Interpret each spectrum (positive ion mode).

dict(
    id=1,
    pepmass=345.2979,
    peaks={253.254: (100, "C17H33O+ (loss of C3H8O3)"), 327.289: (63, "C20H39O3+ (loss of H2O)"), 95.085: (25, "C7H11+"), 254.253: 25, 75.029: 18, 236.230: 18, 179.111: 16, 137.131: (15, "C10H17+"), 123.113: 14, 153.164: (13, "C11H21+ (loss of C9H20O4)"), 111.118: (12, "C8H15+"), 109.096: 12, 133.099: 10, 304.048: 9, 280.858: 8, 225.255: (8, "C16H33+ (loss of C4H8O4)"), 329.287: 5, 254.088: 4, 253.846: 3}
)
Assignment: Tentatively the lipid MG 17:0 (C20H40O4, [M+H]+). RT = 453 s

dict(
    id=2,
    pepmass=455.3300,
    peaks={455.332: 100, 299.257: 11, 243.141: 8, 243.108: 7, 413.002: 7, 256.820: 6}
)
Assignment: Best ion formula, uncertain: C24H48NaO6+. This ion alone may not settle the call. RT = 451 s

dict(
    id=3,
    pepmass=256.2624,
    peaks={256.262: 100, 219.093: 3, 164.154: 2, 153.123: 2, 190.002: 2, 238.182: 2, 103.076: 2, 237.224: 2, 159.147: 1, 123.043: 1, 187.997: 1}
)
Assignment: Best ion formula, uncertain: C16H34NO+. A better scan would help confirm this. RT = 428 s

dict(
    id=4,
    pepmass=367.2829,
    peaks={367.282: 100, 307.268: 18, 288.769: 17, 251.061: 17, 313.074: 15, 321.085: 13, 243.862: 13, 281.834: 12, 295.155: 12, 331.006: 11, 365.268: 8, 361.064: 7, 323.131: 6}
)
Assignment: Ion formula C20H40NaO4+; adduct and structure open. This ion alone may not settle the call. Much of the strong signal is not assigned to this ion. RT = 453 s

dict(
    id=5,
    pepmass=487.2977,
    peaks={375.175: (100, "C21H28O4P+ (loss of C8H16)"), 487.297: (94, "precursor"), 431.236: (84, "C25H36O4P+ (loss of C4H8)"), 263.045: (53, "C13H12O4P+"), 319.107: (39, "C17H20O4P+ (loss of C12H24)"), 376.172: 31, 432.234: 24, 320.117: 18, 264.036: 8, 431.150: 4, 433.219: 4, 181.061: 4, 320.086: 4, 403.004: 3, 378.174: 3, 485.359: 3, 378.771: 3, 321.125: 3, 221.985: 3, 344.211: 3, 452.740: 3, 329.266: 2}
)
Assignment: Tentatively CC(C)(C)c1cc2c(c(C(C)(C)C)c1)OP(=O)(O)Oc1c(cc(C(C)(C)C)cc1C(C)(C)C)C2 (C29H43O4P, [M+H]+). Likely class: Organic phosphoric acids and derivatives. RT = 408 s.
Candidates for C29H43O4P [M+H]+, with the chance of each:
CC(C)(C)c1cc2c(c(C(C)(C)C)c1)OP(=O)(O)Oc1c(cc(C(C)(C)C)cc1C(C)(C)C)C2: 0.55
COP1(=O)Oc2c(cc(C(C)(C)C)cc2C(C)(C)C)-c2cc(C(C)(C)C)cc(C(C)(C)C)c2O1: 0.03
CC(C)(C)c1cc(C(C)(C)C)c2cc1Cc1cc(c(C(C)(C)C)cc1C(C)(C)C)OP(=O)(O)O2: 0.03
none of these: 0.39

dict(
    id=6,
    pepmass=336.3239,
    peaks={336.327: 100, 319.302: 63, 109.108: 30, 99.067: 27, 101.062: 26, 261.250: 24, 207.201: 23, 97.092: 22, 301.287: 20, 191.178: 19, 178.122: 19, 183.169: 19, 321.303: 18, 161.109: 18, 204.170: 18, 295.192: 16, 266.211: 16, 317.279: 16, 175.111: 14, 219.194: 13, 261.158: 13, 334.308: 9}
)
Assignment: Best ion formula, uncertain: C22H42NO+. A better scan would help confirm this. RT = 411 s

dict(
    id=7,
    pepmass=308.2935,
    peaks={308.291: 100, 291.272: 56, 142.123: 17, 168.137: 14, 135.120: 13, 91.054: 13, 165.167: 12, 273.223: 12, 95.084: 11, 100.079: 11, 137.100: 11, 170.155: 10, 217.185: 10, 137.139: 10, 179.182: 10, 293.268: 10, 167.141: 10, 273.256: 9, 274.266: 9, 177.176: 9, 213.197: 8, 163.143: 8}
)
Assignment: Best ion formula, uncertain: C20H38NO+. A better scan would help confirm this. RT = 446 s

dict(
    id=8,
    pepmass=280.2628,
    peaks={263.239: (100, "C18H31O+ (loss of NH3)"), 163.144: 55, 264.241: 52, 97.100: (46, "C7H13+ (loss of C11H21NO)"), 119.086: (37, "C9H11+ (loss of C9H23NO)"), 156.137: (34, "C9H18NO+ (loss of C9H16)"), 198.183: (32, "C12H24NO+ (loss of C6H10)"), 97.064: (29, "C6H9O+ (loss of C12H25N)"), 175.150: 29, 162.141: 26, 151.117: 24, 123.116: (23, "C9H15+ (loss of C9H19NO)"), 137.137: 23, 170.101: 23, 175.132: 22, 95.083: 22, 111.117: (21, "C8H15+ (loss of C10H19NO)"), 149.024: 21, 140.110: 21, 263.205: 21, 101.056: 20, 109.104: 18}
)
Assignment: Tentatively the lipid FA 18:2 amide (C18H33NO, [M+H]+). RT = 409 s

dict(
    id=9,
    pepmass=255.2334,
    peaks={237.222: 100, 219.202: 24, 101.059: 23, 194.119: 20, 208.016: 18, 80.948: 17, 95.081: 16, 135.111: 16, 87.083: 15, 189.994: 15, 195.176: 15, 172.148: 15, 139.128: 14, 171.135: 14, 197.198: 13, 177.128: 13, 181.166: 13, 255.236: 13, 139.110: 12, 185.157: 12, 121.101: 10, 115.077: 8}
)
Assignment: Best ion formula, uncertain: C16H31O2+. Much of the strong signal is not assigned to this ion. RT = 430 s

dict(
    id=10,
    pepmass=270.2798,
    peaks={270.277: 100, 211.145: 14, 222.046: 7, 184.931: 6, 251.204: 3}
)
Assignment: Best ion formula, uncertain: C17H36NO+. A better scan would help confirm this. RT = 443 s

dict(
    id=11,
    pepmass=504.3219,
    peaks={487.296: (100, "C29H44O4P+ (loss of NH3)"), 375.174: (86, "C21H28O4P+ (loss of C8H19N)"), 263.046: 47, 319.103: 38, 431.230: (34, "C25H36O4P+ (loss of C4H11N)"), 488.296: (32, "C28H43NO4P+ (loss of CH4)"), 376.169: (23, "C20H27NO4P+ (loss of C9H20)"), 377.171: 12, 375.118: 10, 489.306: 9, 320.110: 8, 264.048: 6, 321.115: 6, 331.755: 5, 488.250: 5, 467.342: 4, 195.073: 4, 273.114: 4, 299.141: 4, 376.120: 4, 431.693: 4, 431.171: 3}
)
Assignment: Best ion formula, uncertain: C29H47NO4P+. RT = 409 s

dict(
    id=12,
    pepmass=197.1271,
    peaks={197.130: (100, "precursor"), 169.132: (8, "C9H17N2O+ (loss of CO)"), 181.157: 6, 114.092: (6, "C6H12NO+ (loss of C4H5NO)"), 109.103: (6, "C8H13+ (loss of C2H4N2O2)"), 98.055: 5, 80.947: 3, 91.049: (2, "C2H7N2O2+ (loss of C8H10)")}
)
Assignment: Likely formula C10H16N2O2 ([M+H]+, ion C10H17N2O2+). A better scan would help confirm this. RT = 458 s

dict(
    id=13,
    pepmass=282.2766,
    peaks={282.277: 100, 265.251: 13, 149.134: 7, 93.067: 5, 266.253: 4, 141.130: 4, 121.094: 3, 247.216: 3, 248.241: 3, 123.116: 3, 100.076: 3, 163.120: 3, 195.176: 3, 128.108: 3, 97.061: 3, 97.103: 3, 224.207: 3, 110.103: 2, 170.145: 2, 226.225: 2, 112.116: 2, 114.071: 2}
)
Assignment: Best ion formula, uncertain: C18H36NO+. RT = 436 s

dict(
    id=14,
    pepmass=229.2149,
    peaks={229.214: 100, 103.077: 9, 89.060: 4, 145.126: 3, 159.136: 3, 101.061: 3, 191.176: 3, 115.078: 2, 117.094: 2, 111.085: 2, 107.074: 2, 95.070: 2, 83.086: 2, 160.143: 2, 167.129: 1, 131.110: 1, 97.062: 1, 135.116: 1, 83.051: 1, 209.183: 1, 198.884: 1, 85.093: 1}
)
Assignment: Ion formula C14H29O2+; adduct and structure open. RT = 421 s

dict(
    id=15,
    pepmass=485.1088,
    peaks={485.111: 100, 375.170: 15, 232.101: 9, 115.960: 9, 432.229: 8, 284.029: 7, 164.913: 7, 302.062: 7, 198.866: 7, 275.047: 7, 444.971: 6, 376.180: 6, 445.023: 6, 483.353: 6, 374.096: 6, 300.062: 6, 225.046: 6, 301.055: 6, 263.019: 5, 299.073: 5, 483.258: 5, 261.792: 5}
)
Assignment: Best ion formula, uncertain: C23H21F3N2NaO3S+. This ion alone may not settle the call. RT = 424 s

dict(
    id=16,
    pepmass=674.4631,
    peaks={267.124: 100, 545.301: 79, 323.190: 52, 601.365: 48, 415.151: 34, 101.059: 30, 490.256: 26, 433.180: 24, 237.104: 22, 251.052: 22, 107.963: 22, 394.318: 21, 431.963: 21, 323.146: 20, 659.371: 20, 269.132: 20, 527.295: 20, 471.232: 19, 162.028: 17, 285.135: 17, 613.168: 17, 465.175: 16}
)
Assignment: Best ion formula, uncertain: C39H64NO8+. A better scan would help confirm this. RT = 447 s

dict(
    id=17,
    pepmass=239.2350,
    peaks={95.084: (100, "C7H11+ (loss of C9H20O)"), 97.108: 35, 165.162: (25, "C12H21+ (loss of C4H10O)"), 109.093: 22, 110.099: 22, 183.178: 9, 85.098: 8, 99.116: (7, "C7H15+ (loss of C9H16O)"), 141.036: 6}
)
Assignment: Likely formula C16H32O2 ([M+H-H2O]+, ion C16H31O+). A better scan would help confirm this. RT = 428 s.
Candidates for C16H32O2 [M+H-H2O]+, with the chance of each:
Palmitic acid, CCCCCCCCCCCCCCCC(=O)O: 0.38
2,3-dimethyltetradecanoic acid, CCCCCCCCCCCC(C)C(C)C(=O)O: 0.03
none of these: 0.59

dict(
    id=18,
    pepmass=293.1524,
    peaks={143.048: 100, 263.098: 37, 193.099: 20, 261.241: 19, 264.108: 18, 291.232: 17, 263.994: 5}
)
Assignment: Likely formula C18H22O2 ([M+Na]+, ion C18H22NaO2+). This ion alone may not settle the call. RT = 416 s

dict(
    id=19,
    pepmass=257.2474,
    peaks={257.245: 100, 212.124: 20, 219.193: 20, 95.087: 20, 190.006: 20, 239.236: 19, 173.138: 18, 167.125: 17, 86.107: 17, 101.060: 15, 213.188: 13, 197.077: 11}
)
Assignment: Best ion formula, uncertain: C16H33O2+. RT = 434 s

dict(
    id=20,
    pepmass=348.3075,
    peaks={313.274: (100, "C19H37O3+ (loss of H2O + NH3)"), 331.284: (61, "C19H39O4+ (loss of NH3)"), 239.237: (50, "C16H31O+ (loss of C3H11NO3)"), 314.276: 18, 95.087: 14, 240.244: 13, 332.280: (12, "C18H38NO4+ (loss of CH4)"), 314.212: 7, 313.206: 6, 332.223: 5, 315.287: 5, 221.217: 4, 83.084: (4, "C6H11+"), 208.213: 4, 331.406: 4, 221.205: 4, 331.219: 4, 257.272: 3, 223.056: 3, 241.940: 3, 331.187: 2, 295.160: 2}
)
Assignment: Tentatively the lipid MG 16:0 (C19H38O4, [M+NH4]+). RT = 433 s

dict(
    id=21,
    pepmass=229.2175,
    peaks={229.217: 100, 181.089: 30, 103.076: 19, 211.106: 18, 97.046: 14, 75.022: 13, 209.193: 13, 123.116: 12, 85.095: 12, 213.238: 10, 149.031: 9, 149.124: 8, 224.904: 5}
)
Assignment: Best ion formula, uncertain: C14H29O2+. A better scan would help confirm this. RT = 419 s

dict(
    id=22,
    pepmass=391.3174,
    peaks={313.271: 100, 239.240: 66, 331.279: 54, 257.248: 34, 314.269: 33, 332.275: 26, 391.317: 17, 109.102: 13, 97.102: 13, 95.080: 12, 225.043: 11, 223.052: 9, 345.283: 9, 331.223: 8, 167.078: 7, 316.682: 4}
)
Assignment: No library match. No confident formula. Precursor loses C6H6 to 313.271. By mass alone: 109.102 C8H13+, 97.102 C7H13+. RT = 434 s

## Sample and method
Mass spectrometer: maXis
Study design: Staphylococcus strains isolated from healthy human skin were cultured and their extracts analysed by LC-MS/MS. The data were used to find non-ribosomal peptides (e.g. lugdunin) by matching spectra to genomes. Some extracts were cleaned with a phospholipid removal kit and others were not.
Run type: blank
Project: Staphylococcus healthy skin isolates
